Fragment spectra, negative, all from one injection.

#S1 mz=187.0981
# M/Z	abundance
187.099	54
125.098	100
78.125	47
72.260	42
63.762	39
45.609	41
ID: The ion is C9H15O4-. A better scan would help confirm this. Some main peaks are unassigned, so the spectrum may be mixed. The spectrum may be mixed. RT = 1.4 min Energy setting: 30.

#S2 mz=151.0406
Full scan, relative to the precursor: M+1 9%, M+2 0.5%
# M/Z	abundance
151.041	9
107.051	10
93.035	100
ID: Tentatively Phenoxyacetic acid, O=C(O)COc1ccccc1 (C8H8O3, [M-H]-). Likely class: Benzene and substituted derivatives. (p = 0.65). RT = 1.4 min Energy setting: 30.
Assigned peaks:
- 151.041 C8H7O3- precursor
- 107.051 C7H7O-
- 93.035 C6H5O-
Chance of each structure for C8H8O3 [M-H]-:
- Phenoxyacetic acid, O=C(O)COc1ccccc1, p=0.65
- 2,4'-dihydroxyacetophenone, O=C(CO)c1ccc(O)cc1, p=0.04
- not listed, p=0.31

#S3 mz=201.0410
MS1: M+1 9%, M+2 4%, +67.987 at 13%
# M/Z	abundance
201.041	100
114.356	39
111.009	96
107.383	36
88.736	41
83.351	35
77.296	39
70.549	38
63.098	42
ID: The ion is C8H9O6-. A better scan would help confirm this. Some main peaks are unassigned, so the spectrum may be mixed. RT = 1.5 min Energy setting: 30.

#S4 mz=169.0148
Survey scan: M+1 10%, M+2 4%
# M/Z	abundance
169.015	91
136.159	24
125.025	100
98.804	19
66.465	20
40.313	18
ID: C7H5O5-; most likely C7H6O5 as [M-H]-. No structure assigned. (p = 0.96). RT = 1.5 min Energy setting: 30.
Assigned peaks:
- 169.015 C7H5O5- precursor
- 125.025 C6H5O3-
Chance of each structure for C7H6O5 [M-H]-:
- Phloroglucinol carboxylic acid, O=C(O)c1c(O)cc(O)cc1O, p=0.15
- Gallic acid, O=C(O)c1cc(O)c(O)c(O)c1, p=0.13
- 5-hydroxy-2-methyl-4-oxopyran-3-carboxylic acid, Cc1occ(O)c(=O)c1C(=O)O, p=0.03
- not listed, p=0.69

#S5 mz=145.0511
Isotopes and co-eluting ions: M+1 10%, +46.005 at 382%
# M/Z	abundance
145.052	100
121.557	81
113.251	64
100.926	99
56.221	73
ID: The ion is C6H9O4-. A better scan would help confirm this. Some main peaks are unassigned, so the spectrum may be mixed. RT = 1.4 min Energy setting: 30.

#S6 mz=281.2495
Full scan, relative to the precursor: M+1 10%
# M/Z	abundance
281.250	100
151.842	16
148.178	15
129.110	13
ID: The ion is C18H33O2-. RT = 1.4 min Energy setting: 30.

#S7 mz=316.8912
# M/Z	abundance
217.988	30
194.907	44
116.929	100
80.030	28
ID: Reads as inorganic or metal-containing ion. (p = 0.65). RT = 1.4 min Energy setting: 30.

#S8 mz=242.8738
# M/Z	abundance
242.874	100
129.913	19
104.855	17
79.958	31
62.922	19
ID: Reads as inorganic or metal-containing ion. (p = 0.65). RT = 1.5 min Energy setting: 30.

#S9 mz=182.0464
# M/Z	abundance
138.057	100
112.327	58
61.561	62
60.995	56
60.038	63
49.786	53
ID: C8H8NO4-; most likely C8H9NO4 as [M-H]-. No structure assigned. Some main peaks are unassigned, so the spectrum may be mixed. RT = 1.4 min Energy setting: 30.

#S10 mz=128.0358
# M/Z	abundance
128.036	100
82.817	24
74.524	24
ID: Tentative composition C5H6NO3-. A better scan would help confirm this. RT = 1.4 min Energy setting: 30.

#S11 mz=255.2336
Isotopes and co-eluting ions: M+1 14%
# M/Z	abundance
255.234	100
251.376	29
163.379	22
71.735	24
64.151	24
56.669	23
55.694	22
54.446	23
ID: Tentative composition C16H31O2-. A better scan would help confirm this. Some main peaks are unassigned, so the spectrum may be mixed. RT = 1.4 min Energy setting: 30.

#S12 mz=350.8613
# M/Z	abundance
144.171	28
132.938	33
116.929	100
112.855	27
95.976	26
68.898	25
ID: Reads as inorganic or metal-containing ion. (p = 0.65). RT = 1.4 min Energy setting: 30.

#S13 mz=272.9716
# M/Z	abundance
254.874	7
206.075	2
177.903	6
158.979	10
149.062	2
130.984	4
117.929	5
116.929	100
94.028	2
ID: Reads as inorganic or metal-containing ion. (p = 0.80) The spectrum may be mixed. RT = 1.5 min Energy setting: 30.

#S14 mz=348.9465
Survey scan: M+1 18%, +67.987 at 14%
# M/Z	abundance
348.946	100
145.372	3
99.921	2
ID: The ion is C12H6NaO7S2-. This ion alone may not settle the call. RT = 1.4 min Energy setting: 30.

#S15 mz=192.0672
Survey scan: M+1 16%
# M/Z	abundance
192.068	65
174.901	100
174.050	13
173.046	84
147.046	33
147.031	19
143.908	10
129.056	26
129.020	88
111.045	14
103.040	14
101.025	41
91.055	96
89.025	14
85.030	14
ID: C10H10NO3-; most likely C10H11NO3 as [M-H]-. No structure assigned. RT = 1.4 min Energy setting: 30.

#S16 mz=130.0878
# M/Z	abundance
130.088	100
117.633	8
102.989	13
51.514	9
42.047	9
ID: Tentative composition C6H12NO2-. RT = 1.4 min Energy setting: 30.

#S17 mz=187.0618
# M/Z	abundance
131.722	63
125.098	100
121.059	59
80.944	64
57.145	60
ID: The ion is C8H11O5-. A better scan would help confirm this. Some main peaks are unassigned, so the spectrum may be mixed. RT = 1.5 min Energy setting: 30.

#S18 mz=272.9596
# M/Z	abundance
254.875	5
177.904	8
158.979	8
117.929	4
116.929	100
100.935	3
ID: Reads as inorganic or metal-containing ion. (p = 0.80) The spectrum may be mixed. RT = 1.4 min Energy setting: 30.

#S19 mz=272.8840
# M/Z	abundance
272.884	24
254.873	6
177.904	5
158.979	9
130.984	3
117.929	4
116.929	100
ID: Reads as inorganic or metal-containing ion. (p = 0.80). RT = 1.5 min Energy setting: 30.

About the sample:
MS platform: Thermo Orbitrap Exploris 120
Treatment: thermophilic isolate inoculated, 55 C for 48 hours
Material: sterilized milk culture
Method: negative ion mode
Group: thermophile
Strain: isolate FR1
This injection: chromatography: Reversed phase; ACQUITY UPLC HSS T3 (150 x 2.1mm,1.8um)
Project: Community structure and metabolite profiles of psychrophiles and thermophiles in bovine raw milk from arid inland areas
